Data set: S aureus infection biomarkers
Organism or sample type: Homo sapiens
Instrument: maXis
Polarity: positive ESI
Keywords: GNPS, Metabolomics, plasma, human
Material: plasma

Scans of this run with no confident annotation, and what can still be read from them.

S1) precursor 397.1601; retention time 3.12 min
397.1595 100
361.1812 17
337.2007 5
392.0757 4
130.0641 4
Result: Tentative composition C18H25N2O8+. This ion alone may not settle the call.

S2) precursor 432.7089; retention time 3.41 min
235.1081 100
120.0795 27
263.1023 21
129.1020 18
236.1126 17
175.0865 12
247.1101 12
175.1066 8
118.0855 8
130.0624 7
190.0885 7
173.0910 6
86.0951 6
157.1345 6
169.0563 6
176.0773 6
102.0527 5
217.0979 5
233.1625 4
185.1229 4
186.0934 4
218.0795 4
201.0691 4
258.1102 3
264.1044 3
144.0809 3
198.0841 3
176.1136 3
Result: By mass alone: 118.0855 C5H12NO2+, 86.0951 C5H12N+.

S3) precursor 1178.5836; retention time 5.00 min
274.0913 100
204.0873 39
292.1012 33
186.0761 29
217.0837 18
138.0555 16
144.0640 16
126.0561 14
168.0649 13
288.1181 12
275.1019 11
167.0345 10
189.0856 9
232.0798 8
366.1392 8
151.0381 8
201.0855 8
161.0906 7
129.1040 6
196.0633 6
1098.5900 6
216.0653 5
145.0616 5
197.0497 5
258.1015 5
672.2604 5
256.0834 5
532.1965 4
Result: By mass alone: 161.0906 C6H13N2O3+, 129.1040 C6H13N2O+.

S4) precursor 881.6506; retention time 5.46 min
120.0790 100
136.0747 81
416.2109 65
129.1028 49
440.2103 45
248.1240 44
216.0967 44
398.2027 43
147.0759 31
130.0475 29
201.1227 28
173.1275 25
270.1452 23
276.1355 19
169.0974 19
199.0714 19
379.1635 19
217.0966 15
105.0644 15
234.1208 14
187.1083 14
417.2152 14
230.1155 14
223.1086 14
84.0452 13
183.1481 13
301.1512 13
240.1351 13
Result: By mass alone: 105.0644 C3H9N2O2+, 84.0452 C4H6NO+.

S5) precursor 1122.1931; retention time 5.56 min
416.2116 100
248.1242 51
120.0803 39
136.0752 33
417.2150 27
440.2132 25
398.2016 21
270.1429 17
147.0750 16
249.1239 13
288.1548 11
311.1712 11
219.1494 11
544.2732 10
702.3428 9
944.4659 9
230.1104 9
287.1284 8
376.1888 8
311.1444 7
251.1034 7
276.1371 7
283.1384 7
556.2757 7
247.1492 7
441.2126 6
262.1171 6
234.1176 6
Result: By mass alone: 147.0750 C5H11N2O3+.

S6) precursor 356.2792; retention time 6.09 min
128.0700 100 C6H10NO2+
310.2721 38 C19H36NO2+ (CH2O2 lost)
100.0754 30 C5H10NO+
142.0844 20 C7H12NO2+
356.2805 10 C20H38NO4+ precursor
311.2773 8
129.0747 6
101.0829 3
143.0903 3
142.0568 3
281.0981 2
Result: [M+H]+ of C20H37NO4; probably 1-(3-dodecoxy-3-oxopropyl)pyrrolidine-2-carboxylic acid, CCCCCCCCCCCCOC(=O)CCN1CCCC1C(=O)O or a near isomer. Likely class: Carboxylic acids and derivatives.
Possible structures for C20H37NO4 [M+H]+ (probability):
- 1-(3-dodecoxy-3-oxopropyl)pyrrolidine-2-carboxylic acid, CCCCCCCCCCCCOC(=O)CCN1CCCC1C(=O)O, p=0.72
- none of these, p=0.28

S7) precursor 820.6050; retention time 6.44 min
184.0739 100
159.1393 84 C9H19O2+
518.3264 52
459.2502 31
203.1667 29
147.1019 27 C7H15O3+
104.1094 26
820.6080 25 C44H87NO10P+ precursor
145.1218 17 C8H17O2+
217.1780 16 C12H25O3+
519.3290 16
191.1270 13 C9H19O4+
249.1718 13
173.1580 12
115.1094 11
520.3245 11 C22H51NO10P+
460.2578 10
189.1463 10 C10H21O3+
313.2788 10
133.0872 10
205.1483 10
89.0606 9
129.0952 9
478.3369 9
146.9826 8 C4H4O4P+
233.1774 8
177.1089 8
201.1290 8 C14H17O+
Result: Probably PC 36:1;O2, C44H86NO10P, as [M+H]+.

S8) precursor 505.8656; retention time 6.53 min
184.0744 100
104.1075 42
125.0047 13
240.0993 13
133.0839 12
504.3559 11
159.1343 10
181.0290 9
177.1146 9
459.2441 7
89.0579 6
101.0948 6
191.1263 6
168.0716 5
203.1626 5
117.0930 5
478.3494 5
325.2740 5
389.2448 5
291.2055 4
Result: By mass alone: 104.1075 C5H14NO+, 89.0579 C4H9O2+. Often a marker: 104.1075 (choline); isomers are possible.

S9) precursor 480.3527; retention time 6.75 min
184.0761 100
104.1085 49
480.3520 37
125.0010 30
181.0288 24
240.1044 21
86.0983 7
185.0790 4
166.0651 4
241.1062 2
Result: By mass alone: 104.1085 C5H14NO+, 86.0983 C5H12N+. Often a marker: 104.1085 (choline); isomers are possible.

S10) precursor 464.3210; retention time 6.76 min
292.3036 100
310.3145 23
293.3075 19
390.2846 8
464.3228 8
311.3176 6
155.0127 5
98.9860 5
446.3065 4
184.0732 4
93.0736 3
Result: The ion is C23H47NO6P+.

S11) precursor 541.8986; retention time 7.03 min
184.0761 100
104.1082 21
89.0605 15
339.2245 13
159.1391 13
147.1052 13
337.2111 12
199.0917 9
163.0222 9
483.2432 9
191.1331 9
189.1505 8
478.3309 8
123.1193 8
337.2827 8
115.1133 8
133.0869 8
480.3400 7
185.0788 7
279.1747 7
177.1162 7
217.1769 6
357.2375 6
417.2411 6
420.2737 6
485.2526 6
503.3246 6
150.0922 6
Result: By mass alone: 115.1133 C7H15O+, 104.1082 C5H14NO+, 89.0605 C4H9O2+. Often a marker: 104.1082 (choline); isomers are possible.

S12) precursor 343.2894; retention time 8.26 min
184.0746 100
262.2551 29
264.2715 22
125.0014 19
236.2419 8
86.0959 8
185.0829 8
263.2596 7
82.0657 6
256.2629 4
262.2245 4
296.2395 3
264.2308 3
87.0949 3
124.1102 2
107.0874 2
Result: By mass alone: 86.0959 C5H12N+, 82.0657 C5H8N+.

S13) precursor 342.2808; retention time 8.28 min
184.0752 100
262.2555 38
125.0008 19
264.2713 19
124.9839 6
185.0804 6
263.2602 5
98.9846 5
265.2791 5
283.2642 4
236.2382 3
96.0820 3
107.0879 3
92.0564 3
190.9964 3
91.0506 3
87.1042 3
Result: Tentative formulas, best first: C23H36NO+ 0.70. The first would be C23H35NO as [M+H]+.
